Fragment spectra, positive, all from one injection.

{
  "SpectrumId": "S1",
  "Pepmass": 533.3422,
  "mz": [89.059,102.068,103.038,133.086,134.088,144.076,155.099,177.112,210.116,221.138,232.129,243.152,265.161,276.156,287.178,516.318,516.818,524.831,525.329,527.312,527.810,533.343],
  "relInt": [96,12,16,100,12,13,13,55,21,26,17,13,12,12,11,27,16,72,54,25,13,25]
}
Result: Fragments with one fitting formula: 144.076 C5H10N3O2+, 103.038 C4H7O3+, 89.059 C4H9O2+. It comes off at 3.5 min.

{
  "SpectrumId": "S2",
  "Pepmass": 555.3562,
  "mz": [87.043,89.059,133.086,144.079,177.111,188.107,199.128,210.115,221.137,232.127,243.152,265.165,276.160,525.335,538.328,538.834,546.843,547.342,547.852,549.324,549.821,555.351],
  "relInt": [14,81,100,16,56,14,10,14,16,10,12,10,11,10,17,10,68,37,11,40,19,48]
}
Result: Losses from the precursor: NH3 to 538.328. Fragments with one fitting formula: 89.059 C4H9O2+, 87.043 C4H7O2+. It comes off at 3.5 min.

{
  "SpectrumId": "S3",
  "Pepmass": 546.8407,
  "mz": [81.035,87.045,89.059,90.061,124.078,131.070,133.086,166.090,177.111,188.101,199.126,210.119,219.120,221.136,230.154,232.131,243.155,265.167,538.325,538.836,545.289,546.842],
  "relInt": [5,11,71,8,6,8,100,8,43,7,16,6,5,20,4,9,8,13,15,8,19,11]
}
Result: Fragments with one fitting formula: 133.086 C6H13O3+, 131.070 C6H11O3+, 89.059 C4H9O2+, 87.045 C4H7O2+. It comes off at 3.5 min.

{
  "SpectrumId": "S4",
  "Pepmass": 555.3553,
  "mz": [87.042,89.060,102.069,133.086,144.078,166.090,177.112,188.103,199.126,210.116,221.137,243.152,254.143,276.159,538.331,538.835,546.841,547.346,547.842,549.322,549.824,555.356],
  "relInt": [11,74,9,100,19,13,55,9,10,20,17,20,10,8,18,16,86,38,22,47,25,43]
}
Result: Ion formula probably C30H51O9+. This scan alone may not settle the call. It comes off at 3.5 min.

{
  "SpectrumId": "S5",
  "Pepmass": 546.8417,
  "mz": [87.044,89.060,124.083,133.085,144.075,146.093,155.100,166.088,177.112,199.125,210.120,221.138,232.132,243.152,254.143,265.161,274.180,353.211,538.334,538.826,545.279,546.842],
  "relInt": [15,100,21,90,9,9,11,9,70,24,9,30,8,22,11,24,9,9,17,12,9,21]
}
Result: Fragments with one fitting formula: 89.060 C4H9O2+, 87.044 C4H7O2+. It comes off at 3.5 min.

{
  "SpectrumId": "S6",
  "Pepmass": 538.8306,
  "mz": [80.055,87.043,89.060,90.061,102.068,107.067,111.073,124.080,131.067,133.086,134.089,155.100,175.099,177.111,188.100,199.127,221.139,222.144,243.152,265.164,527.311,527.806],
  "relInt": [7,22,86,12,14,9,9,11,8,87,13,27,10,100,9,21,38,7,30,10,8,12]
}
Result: Fragments with one fitting formula: 133.086 C6H13O3+, 89.060 C4H9O2+. It comes off at 3.5 min.

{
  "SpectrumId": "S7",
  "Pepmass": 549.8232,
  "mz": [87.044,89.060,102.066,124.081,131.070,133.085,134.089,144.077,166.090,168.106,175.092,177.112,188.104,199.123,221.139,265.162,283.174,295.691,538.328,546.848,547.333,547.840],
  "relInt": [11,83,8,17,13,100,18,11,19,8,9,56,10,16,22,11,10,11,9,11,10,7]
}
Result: Fragments with one fitting formula: 102.066 C3H8N3O+, 89.060 C4H9O2+, 87.044 C4H7O2+. It comes off at 3.5 min.

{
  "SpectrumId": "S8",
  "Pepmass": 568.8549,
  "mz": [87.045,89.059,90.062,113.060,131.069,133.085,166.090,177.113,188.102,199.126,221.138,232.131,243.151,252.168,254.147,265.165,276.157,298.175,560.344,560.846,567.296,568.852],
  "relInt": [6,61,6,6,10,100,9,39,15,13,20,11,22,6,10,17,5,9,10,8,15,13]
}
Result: Fragments with one fitting formula: 113.060 C6H9O2+, 89.059 C4H9O2+. It comes off at 3.5 min.

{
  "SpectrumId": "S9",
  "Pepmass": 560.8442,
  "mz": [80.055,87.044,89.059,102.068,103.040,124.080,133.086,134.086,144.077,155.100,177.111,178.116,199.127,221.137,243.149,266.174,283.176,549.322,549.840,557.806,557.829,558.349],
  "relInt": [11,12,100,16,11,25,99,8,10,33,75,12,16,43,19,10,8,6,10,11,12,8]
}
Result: Fragments with one fitting formula: 133.086 C6H13O3+, 89.059 C4H9O2+, 87.044 C4H7O2+. It comes off at 3.5 min.

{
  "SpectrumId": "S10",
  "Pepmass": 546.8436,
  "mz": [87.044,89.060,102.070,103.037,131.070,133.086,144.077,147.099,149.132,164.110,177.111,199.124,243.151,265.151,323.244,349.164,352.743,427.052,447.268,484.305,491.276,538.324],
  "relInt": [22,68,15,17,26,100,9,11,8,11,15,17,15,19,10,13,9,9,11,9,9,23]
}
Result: Fragments with one fitting formula: 149.132 C11H17+, 131.070 C6H11O3+, 89.060 C4H9O2+, 87.044 C4H7O2+. It comes off at 3.5 min.

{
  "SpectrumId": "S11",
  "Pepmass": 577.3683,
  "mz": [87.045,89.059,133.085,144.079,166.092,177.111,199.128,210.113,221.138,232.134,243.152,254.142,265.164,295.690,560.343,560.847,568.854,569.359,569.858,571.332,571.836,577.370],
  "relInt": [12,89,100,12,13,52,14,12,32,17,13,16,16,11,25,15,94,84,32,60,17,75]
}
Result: Losses from the precursor: NH3 to 560.343. Fragments with one fitting formula: 89.059 C4H9O2+, 87.045 C4H7O2+. It comes off at 3.5 min.

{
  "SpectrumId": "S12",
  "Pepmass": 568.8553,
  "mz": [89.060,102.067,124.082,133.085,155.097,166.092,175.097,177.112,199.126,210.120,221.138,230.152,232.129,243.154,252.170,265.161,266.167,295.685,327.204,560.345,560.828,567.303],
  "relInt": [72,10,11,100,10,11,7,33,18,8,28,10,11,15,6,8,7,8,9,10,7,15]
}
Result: Fragments with one fitting formula: 89.060 C4H9O2+. It comes off at 3.5 min.

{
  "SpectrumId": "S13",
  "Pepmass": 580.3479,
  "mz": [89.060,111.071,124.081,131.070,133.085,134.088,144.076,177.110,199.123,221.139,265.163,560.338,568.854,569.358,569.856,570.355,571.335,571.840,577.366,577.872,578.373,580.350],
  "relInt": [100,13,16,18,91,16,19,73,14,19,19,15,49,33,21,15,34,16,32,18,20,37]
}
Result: Fragments with one fitting formula: 131.070 C6H11O3+, 89.060 C4H9O2+. It comes off at 3.5 min.

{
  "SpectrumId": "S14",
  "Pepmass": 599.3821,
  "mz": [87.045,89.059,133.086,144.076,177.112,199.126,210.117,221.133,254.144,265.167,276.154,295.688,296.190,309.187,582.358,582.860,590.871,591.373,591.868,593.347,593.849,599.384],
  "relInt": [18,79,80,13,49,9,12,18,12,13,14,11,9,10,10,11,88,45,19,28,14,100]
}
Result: Fragments with one fitting formula: 144.076 C5H10N3O2+, 89.059 C4H9O2+, 87.045 C4H7O2+. It comes off at 3.5 min.

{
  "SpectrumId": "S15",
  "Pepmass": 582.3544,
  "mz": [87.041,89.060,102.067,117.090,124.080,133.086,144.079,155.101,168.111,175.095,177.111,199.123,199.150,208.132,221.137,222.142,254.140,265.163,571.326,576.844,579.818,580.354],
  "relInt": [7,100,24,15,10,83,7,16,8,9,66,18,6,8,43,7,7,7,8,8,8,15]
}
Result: Fragments with one fitting formula: 133.086 C6H13O3+, 89.060 C4H9O2+. It comes off at 3.6 min.

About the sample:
Species: Homo sapiens
Instrument: maXis
Study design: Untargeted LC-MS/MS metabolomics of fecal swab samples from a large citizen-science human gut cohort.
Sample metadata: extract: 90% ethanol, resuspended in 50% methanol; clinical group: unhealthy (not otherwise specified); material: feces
Data set: AmericanGut3K dataset
Keywords: Fecal
